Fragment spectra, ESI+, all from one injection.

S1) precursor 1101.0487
88.113: 3; 102.127: 7; 573.484: 2; 603.542: 2; 829.738: 2; 843.825: 3; 844.818: 3; 1048.932: 2; 1084.048: 5 = C71H137NO5+•; 1101.037: 100
Interpretation: Ion formula probably C71H138NO6+. Class: Glycerolipids. It comes off at 710 s.

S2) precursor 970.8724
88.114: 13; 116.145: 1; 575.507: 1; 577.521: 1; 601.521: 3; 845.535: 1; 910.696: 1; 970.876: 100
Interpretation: Ion formula probably C62H116NO6+. A better scan would help confirm this. It comes off at 725 s.

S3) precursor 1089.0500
88.113: 11; 601.521: 1; 603.543: 4; 850.780: 1 = C53H104NO6+; 901.721: 1; 902.819: 3; 906.767: 1; 1023.930: 2; 1071.970: 2; 1089.046: 100 = C70H138NO6+ precursor
Interpretation: Ion formula probably C70H138NO6+. It comes off at 725 s.

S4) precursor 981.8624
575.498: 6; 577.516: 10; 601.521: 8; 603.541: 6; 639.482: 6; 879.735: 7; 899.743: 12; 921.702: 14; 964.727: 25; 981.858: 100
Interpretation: No confident match or formula. It comes off at 757 s.

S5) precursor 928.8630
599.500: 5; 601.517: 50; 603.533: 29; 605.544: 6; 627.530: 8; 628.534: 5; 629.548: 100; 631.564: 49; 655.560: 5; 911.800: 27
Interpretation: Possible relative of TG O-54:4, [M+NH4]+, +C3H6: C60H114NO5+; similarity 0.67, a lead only. It comes off at 789 s.

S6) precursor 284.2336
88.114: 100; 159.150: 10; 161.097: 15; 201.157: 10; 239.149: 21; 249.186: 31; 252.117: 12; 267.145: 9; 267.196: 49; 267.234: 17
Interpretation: Unknown. It comes off at 793 s.

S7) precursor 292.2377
108.044: 4 = C6H6NO+ (loss of C11H24N2); 149.070: 4 = C8H9N2O+ (loss of C9H21N); 167.117: 7 = C9H15N2O+ (loss of C8H15N); 172.985: 3; 191.117: 7 = C11H15N2O+ (loss of C6H15N); 208.140: 4; 209.164: 18 = C12H21N2O+ (loss of C5H9N); 250.190: 11 = C14H24N3O+ (loss of C3H6); 275.256: 5; 292.237: 100 = C17H30N3O+ precursor
Interpretation: Ion formula probably C17H30N3O+. It comes off at 804 s.

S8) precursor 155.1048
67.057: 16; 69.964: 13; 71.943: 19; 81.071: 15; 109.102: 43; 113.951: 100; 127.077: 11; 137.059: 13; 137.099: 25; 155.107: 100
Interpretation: No confident match or formula. It comes off at 845 s.

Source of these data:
Source: Homo sapiens
Run details: treatment: vehicle control (untreated); method: positive ion mode; material: white adipose tissue
Data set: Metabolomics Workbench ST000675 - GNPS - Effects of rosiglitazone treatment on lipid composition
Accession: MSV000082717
